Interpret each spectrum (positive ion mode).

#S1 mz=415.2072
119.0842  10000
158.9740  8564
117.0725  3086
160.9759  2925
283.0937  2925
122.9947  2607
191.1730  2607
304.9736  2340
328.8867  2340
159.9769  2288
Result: Best ion formula, uncertain: C22H32NaO6+. This scan alone may not settle the call. Much of the strong signal is not assigned to this ion. Observed at 5.2 min.

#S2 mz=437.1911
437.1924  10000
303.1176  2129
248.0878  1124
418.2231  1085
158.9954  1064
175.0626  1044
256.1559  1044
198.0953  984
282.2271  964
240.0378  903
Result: Best ion formula, uncertain: C24H30NaO6+. Another ion of the same compound would help confirm this. Observed at 5.2 min.

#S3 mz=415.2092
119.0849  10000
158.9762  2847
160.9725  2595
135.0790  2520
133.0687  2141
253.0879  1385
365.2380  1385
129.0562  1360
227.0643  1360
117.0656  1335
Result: Best ion formula, uncertain: C24H31O6+. Much of the strong signal is not assigned to this ion. Observed at 5.2 min.

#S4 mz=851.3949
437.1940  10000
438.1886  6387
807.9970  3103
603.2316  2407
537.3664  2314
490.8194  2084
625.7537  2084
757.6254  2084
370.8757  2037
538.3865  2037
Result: Best ion formula, uncertain: C48H60NaO12+. This scan alone may not settle the call. Observed at 5.3 min.

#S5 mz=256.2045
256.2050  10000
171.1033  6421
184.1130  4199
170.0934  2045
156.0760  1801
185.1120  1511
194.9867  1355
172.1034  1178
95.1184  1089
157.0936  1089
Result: Best ion formula, uncertain: C18H26N+. This scan alone may not settle the call. Observed at 5.6 min.

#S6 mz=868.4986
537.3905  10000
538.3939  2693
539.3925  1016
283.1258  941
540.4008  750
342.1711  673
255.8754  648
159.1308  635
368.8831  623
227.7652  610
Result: Best ion formula, uncertain: C45H74NO15+. This scan alone may not settle the call. Observed at 5.6 min.

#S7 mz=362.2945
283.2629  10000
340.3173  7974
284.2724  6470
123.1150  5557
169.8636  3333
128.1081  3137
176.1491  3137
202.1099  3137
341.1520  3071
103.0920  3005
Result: Best ion formula, uncertain: C19H40NO5+. This scan alone may not settle the call. Much of the strong signal is not assigned to this ion. Observed at 5.6 min.

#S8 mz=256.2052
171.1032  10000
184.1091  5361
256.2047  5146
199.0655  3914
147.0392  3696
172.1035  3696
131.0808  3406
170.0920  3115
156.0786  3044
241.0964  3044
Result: Best ion formula, uncertain: C18H26N+. Much of the strong signal is not assigned to this ion. Observed at 5.6 min.

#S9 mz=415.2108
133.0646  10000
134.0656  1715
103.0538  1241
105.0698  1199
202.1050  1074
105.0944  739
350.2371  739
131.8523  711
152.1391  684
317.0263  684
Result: Best ion formula, uncertain: C24H31O6+. Observed at 5.6 min.
Ranked candidates for C24H30O6 [M+H]+: CCc1ccc(C2OC3COC(c4ccc(CC)cc4)OC3C(C(O)CO)O2)cc1 (20%) | other (80%)

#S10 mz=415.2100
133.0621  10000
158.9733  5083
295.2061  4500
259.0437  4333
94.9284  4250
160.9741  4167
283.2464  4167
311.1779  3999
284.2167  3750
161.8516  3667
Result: Best ion formula, uncertain: C24H31O6+. This scan alone may not settle the call. Much of the strong signal is not assigned to this ion. Observed at 5.7 min.

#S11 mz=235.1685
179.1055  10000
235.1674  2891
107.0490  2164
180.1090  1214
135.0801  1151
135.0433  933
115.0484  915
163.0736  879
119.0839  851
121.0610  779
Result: Precursor loses C4H8 to 179.1055. C15H23O2+; most likely C15H22O2 as [M+H]+. No structure assigned. Observed at 5.9 min.

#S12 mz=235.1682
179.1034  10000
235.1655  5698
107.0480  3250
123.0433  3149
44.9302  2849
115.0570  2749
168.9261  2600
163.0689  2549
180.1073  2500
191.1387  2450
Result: Precursor loses C4H8 to 179.1034. The ion is C15H23O2+. This scan alone may not settle the call. Much of the strong signal is not assigned to this ion. Observed at 5.9 min.

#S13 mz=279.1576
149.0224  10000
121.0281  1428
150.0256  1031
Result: C16H23O4+; most likely C16H22O4 as [M+H]+. No structure assigned. This scan alone may not settle the call. Observed at 6.2 min.
Ranked candidates for C16H22O4 [M+H]+: Dibutyl phthalate, CCCCOC(=O)c1ccccc1C(=O)OCCCC (30%) | Diisobutyl phthalate, CC(C)COC(=O)c1ccccc1C(=O)OCC(C)C (10%) | other (60%)

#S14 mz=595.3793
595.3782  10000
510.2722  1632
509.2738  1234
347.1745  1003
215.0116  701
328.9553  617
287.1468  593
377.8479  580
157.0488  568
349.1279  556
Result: Best ion formula, uncertain: C33H55O9+. This scan alone may not settle the call. Observed at 6.2 min.

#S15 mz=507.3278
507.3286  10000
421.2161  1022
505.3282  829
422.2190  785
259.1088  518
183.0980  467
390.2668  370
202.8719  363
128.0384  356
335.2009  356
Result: Best ion formula, uncertain: C29H47O7+. This scan alone may not settle the call. Observed at 6.2 min.

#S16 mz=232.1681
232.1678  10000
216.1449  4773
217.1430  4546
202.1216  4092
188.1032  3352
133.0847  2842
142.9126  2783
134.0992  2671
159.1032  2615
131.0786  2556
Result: Best ion formula, uncertain: C15H22NO+. This scan alone may not settle the call. Much of the strong signal is not assigned to this ion. Observed at 6.4 min.

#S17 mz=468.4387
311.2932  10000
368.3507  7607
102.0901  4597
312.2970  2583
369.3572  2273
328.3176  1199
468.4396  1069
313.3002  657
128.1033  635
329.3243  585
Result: Tentatively CCCCCCCCCCCCCCCCCC(=O)OCCN1C(C)(C)CC(O)CC1(C)C or a related isomer (C29H57NO3, [M+H]+). Observed at 6.4 min.
Ranked candidates for C29H57NO3 [M+H]+: CCCCCCCCCCCCCCCCCC(=O)OCCN1C(C)(C)CC(O)CC1(C)C (60%) | other (40%)

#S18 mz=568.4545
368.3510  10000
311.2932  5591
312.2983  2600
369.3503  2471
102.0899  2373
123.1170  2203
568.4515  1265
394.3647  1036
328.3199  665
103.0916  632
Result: C33H62NO6+; most likely C33H61NO6 as [M+H]+. No structure assigned. This scan alone may not settle the call. Observed at 6.5 min.
Ranked candidates for C33H61NO6 [M+H]+: CCCCCCCCCCCCCCCCCC(=O)OCCN1C(C)(C)CC(OC(=O)CCC(=O)O)CC1(C)C (in silico) (15%) | other (85%)

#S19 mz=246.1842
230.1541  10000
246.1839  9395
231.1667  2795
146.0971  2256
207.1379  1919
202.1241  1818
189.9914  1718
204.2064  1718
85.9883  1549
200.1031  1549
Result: Best ion formula, uncertain: C16H24NO+. Observed at 6.5 min.

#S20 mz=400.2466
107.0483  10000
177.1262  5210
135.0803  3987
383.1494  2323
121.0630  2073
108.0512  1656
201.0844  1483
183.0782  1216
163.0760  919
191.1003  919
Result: Tentatively Hexestrol dipropionate, CCC(=O)Oc1ccc(C(CC)C(CC)c2ccc(OC(=O)CC)cc2)cc1 (C24H30O4, [M+NH4]+). Observed at 6.8 min.
Ranked candidates for C24H30O4 [M+NH4]+: Hexestrol dipropionate, CCC(=O)Oc1ccc(C(CC)C(CC)c2ccc(OC(=O)CC)cc2)cc1 (59%) | other (41%)

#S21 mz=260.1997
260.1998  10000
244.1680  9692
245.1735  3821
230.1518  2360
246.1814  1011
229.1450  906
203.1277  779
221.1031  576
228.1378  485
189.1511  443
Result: Best ion formula, uncertain: C17H26NO+. This scan alone may not settle the call. Observed at 6.8 min.

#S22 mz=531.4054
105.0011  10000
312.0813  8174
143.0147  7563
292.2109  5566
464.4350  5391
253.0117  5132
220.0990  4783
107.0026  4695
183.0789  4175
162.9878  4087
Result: Best ion formula, uncertain: C30H59O5S+. This scan alone may not settle the call. Much of the strong signal is not assigned to this ion. Observed at 6.8 min.

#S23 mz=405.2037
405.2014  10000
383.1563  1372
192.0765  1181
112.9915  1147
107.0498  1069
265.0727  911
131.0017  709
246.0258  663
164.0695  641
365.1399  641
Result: Best ion formula, uncertain: C24H30NaO4+. Another ion of the same compound would help confirm this. Observed at 6.8 min.

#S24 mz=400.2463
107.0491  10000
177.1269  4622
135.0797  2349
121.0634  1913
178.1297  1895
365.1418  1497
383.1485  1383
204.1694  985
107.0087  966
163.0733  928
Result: [M+NH4]+ of C24H30O4, probably Hexestrol dipropionate, CCC(=O)Oc1ccc(C(CC)C(CC)c2ccc(OC(=O)CC)cc2)cc1. Observed at 6.8 min.
Ranked candidates for C24H30O4 [M+NH4]+: Hexestrol dipropionate, CCC(=O)Oc1ccc(C(CC)C(CC)c2ccc(OC(=O)CC)cc2)cc1 (83%) | other (17%)

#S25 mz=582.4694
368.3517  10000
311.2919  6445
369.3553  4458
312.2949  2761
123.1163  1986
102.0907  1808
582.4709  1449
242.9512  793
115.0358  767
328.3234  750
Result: Best ion formula, uncertain: C34H64NO6+. This scan alone may not settle the call. Observed at 6.8 min.

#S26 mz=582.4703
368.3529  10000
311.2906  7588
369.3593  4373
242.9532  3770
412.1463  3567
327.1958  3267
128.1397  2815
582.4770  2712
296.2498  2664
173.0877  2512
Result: Best ion formula, uncertain: C34H64NO6+. This scan alone may not settle the call. Much of the strong signal is not assigned to this ion. Observed at 6.9 min.

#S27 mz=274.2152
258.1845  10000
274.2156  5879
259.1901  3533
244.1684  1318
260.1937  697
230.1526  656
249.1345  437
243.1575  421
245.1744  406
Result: C18H28NO+; most likely C18H27NO as [M+H]+. No structure assigned. This scan alone may not settle the call. Observed at 7.1 min.
Ranked candidates for C18H27NO [M+H]+: 5,7-ditert-butyl-2-propan-2-yl-1,3-benzoxazole, CC(C)c1nc2cc(C(C)(C)C)cc(C(C)(C)C)c2o1 (22%) | CC(C)(C)c1cc(C2=NCCC2)cc(C(C)(C)C)c1O (in silico) (10%) | 4,7-ditert-butyl-5-propan-2-ylfuro[2,3-c]pyridine, CC(C)c1nc(C(C)(C)C)c2occc2c1C(C)(C)C (3%) | other (65%)

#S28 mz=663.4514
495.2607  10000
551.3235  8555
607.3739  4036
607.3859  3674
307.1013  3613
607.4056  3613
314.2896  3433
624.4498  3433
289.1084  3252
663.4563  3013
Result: Precursor loses C4H8 to 607.3859. The ion is C42H64O4P+. This scan alone may not settle the call. Observed at 7.1 min.

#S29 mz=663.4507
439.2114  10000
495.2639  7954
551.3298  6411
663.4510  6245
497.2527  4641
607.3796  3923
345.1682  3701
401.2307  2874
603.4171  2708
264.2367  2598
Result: Precursor loses C4H8 to 607.3796. Best ion formula, uncertain: C42H64O4P+. This scan alone may not settle the call. Much of the strong signal is not assigned to this ion. Observed at 7.1 min.

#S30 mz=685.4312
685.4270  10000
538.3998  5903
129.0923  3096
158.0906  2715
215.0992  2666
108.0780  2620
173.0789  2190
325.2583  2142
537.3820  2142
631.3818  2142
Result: Best ion formula, uncertain: C42H63NaO4P+. Another ion of the same compound would help confirm this. Observed at 7.2 min.

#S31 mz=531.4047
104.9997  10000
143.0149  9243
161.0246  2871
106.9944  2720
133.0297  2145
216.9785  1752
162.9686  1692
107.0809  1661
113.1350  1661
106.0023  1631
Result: Best ion formula, uncertain: C30H59O5S+. Observed at 7.2 min.
Ranked candidates for C30H58O5S [M+H]+: Didodecyl 3,3'-sulphinylbispropionate, CCCCCCCCCCCCOC(=O)CC[S+]([O-])CCC(=O)OCCCCCCCCCCCC (44%) | other (56%)

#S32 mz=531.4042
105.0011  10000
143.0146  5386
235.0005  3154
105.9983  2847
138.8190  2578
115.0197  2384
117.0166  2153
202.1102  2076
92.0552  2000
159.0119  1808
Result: Best ion formula, uncertain: C30H59O5S+. This scan alone may not settle the call. Much of the strong signal is not assigned to this ion. Observed at 7.2 min.

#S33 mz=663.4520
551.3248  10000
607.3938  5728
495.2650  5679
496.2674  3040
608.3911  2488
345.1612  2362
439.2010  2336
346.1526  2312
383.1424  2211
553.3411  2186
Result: Tentatively Tris(2,4-di-tert-butylphenyl)phosphate, CC(C)(C)c1ccc(OP(=O)(Oc2ccc(C(C)(C)C)cc2C(C)(C)C)Oc2ccc(C(C)(C)C)cc2C(C)(C)C)c(C(C)(C)C)c1 or a related isomer (C42H63O4P, [M+H]+). Likely class: Organic phosphoric acids and derivatives. Observed at 7.4 min.
Ranked candidates for C42H63O4P [M+H]+: Tris(2,4-di-tert-butylphenyl)phosphate, CC(C)(C)c1ccc(OP(=O)(Oc2ccc(C(C)(C)C)cc2C(C)(C)C)Oc2ccc(C(C)(C)C)cc2C(C)(C)C)c(C(C)(C)C)c1 (43%) | tris(2,6-ditert-butylphenyl) phosphate, CC(C)(C)c1cccc(C(C)(C)C)c1OP(=O)(Oc1c(C(C)(C)C)cccc1C(C)(C)C)Oc1c(C(C)(C)C)cccc1C(C)(C)C (8%) | tris(2,5-ditert-butylphenyl) phosphate, CC(C)(C)c1ccc(C(C)(C)C)c(OP(=O)(Oc2cc(C(C)(C)C)ccc2C(C)(C)C)Oc2cc(C(C)(C)C)ccc2C(C)(C)C)c1 (4%) | other (45%)

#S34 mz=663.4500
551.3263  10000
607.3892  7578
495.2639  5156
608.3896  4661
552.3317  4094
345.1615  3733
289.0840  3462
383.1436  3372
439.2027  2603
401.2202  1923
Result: Precursor loses C4H8 to 607.3892. Tentatively Tris(2,4-di-tert-butylphenyl)phosphate, CC(C)(C)c1ccc(OP(=O)(Oc2ccc(C(C)(C)C)cc2C(C)(C)C)Oc2ccc(C(C)(C)C)cc2C(C)(C)C)c(C(C)(C)C)c1 or a related isomer (C42H63O4P, [M+H]+). Observed at 7.4 min.
Ranked candidates for C42H63O4P [M+H]+: Tris(2,4-di-tert-butylphenyl)phosphate, CC(C)(C)c1ccc(OP(=O)(Oc2ccc(C(C)(C)C)cc2C(C)(C)C)Oc2ccc(C(C)(C)C)cc2C(C)(C)C)c(C(C)(C)C)c1 (43%) | tris(2,6-ditert-butylphenyl) phosphate, CC(C)(C)c1cccc(C(C)(C)C)c1OP(=O)(Oc1c(C(C)(C)C)cccc1C(C)(C)C)Oc1c(C(C)(C)C)cccc1C(C)(C)C (6%) | other (51%)

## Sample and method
Instrument: maXis
Preparation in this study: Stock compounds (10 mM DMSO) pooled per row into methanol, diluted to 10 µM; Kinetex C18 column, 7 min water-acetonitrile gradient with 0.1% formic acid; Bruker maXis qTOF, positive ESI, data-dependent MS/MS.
This injection: extract: methanol; dose: 10 µM; run type: standard
Title: NIH Pharmacologically Active Library
